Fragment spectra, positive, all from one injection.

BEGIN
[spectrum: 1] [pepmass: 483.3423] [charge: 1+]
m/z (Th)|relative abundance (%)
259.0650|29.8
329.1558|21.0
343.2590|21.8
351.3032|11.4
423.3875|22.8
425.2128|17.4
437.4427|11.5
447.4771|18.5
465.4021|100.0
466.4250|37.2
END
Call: Tentative composition C29H48NaO4+. This scan alone may not settle the call. Retention 79.9 min.

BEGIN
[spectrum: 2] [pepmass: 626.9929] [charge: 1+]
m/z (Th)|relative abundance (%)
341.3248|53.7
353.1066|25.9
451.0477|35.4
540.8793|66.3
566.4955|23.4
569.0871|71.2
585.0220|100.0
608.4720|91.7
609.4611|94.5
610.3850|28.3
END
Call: Likely inorganic or metal-containing ion. This scan alone may not settle the call. Retention 80.0 min.

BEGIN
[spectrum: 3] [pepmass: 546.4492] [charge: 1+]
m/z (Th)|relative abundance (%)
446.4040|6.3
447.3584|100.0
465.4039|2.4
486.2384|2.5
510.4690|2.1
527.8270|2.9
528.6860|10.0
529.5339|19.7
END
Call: Tentative composition C34H60NO4+. Retention 80.1 min.
Fragment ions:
447.3584 C32H47O+ (C2H13NO3 lost)

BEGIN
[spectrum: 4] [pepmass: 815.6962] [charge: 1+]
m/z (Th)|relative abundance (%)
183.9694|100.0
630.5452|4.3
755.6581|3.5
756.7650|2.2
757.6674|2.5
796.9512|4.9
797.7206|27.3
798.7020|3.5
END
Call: Tentative composition C47H96N2O6P+. This scan alone may not settle the call. Some main peaks are unassigned, so the spectrum may be mixed. Retention 80.1 min.

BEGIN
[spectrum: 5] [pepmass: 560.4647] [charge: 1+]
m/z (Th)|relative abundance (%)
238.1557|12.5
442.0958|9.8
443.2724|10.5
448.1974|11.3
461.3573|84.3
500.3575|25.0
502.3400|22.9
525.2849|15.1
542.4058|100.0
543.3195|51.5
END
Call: Tentative composition C35H62NO4+. This scan alone may not settle the call. Some main peaks are unassigned, so the spectrum may be mixed. Retention 80.2 min.

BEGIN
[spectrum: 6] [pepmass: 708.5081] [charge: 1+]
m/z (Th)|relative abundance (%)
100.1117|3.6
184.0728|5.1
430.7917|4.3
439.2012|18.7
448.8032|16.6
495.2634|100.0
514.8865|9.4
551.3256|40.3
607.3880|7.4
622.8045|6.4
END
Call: Ranked ion formulas (unconfirmed): C44H71NO4P+ (53% of fragment height). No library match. Retention 80.2 min.

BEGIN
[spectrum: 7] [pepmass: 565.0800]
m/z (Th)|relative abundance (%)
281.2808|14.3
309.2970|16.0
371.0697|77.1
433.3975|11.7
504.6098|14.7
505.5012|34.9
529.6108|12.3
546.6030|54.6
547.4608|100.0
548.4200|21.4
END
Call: Tentative composition C16H27N2O16P2+. Retention 80.2 min.

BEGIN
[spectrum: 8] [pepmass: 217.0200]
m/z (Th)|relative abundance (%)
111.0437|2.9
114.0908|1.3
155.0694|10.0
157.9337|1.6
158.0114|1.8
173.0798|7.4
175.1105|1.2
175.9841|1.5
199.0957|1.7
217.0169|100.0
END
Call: Formula: undetermined. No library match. Retention 80.3 min.

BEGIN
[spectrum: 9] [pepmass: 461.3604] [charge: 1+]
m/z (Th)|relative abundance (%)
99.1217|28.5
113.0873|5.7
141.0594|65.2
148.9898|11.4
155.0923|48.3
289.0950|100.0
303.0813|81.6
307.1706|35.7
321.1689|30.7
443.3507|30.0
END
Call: The ion is C29H49O4+. This scan alone may not settle the call. Some main peaks are unassigned, so the spectrum may be mixed. Retention 80.4 min.

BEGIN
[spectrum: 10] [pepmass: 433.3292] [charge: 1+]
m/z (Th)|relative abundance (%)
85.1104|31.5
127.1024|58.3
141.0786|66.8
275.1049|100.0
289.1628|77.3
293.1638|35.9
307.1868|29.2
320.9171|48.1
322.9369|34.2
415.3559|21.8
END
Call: Tentative composition C27H45O4+. This ion alone may not settle the call. Some main peaks are unassigned, so the spectrum may be mixed. Retention 80.4 min.

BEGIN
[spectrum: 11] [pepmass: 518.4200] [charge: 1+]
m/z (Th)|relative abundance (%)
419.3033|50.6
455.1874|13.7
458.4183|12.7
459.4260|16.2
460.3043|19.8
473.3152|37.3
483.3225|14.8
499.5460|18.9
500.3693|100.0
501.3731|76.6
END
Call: Tentative composition C32H56NO4+. This scan alone may not settle the call. Some main peaks are unassigned, so the spectrum may be mixed. Retention 80.5 min.

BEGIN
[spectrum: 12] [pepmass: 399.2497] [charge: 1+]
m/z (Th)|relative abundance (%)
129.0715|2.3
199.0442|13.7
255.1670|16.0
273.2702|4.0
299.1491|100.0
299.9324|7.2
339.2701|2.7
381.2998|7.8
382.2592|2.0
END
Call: The ion is C18H40O7P+. This scan alone may not settle the call. Some main peaks are unassigned, so the spectrum may be mixed. Retention 80.6 min.

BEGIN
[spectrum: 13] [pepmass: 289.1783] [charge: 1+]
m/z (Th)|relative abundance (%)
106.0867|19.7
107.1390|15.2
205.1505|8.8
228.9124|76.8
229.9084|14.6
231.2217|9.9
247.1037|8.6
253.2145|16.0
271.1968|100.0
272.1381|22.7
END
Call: Tentative composition C18H25O3+. This spectrum alone may not be enough to confirm it. Some main peaks are unassigned, so the spectrum may be mixed. Retention 80.6 min.

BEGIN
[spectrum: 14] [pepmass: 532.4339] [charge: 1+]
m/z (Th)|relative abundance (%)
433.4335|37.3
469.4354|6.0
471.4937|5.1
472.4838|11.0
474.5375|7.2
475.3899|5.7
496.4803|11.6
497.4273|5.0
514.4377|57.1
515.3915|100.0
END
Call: Tentative composition C33H58NO4+. This scan alone may not settle the call. Some main peaks are unassigned, so the spectrum may be mixed. Retention 80.7 min.

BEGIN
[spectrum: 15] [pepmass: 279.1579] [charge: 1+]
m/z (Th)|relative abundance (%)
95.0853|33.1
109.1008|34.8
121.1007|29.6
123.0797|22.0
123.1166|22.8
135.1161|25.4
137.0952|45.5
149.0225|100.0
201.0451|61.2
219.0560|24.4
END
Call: Likely formula C16H22O4 ([M+H]+, ion C16H23O4+). Retention 80.8 min.
Fragment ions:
95.0853 C7H11+
109.1008 C8H13+
121.1007 C9H13+
123.0797 C8H11O+
123.1166 C9H15+
135.1161 C10H15+
137.0952 C9H13O+
149.0225 C8H5O3+
Possible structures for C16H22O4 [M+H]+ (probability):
Dibutyl phthalate, CCCCOC(=O)c1ccccc1C(=O)OCCCC 0.20
Diisobutyl phthalate, CC(C)COC(=O)c1ccccc1C(=O)OCC(C)C 0.04
something else 0.76

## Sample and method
Species: Mus musculus
MS platform: LTQ Orbitrap Velos
Preparation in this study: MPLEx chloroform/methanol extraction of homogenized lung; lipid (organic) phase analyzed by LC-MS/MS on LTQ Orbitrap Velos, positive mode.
Sample: time: 1 days; method: lipidomics LC-MS/MS positive mode, LTQ Orbitrap Velos; material: lung
Project: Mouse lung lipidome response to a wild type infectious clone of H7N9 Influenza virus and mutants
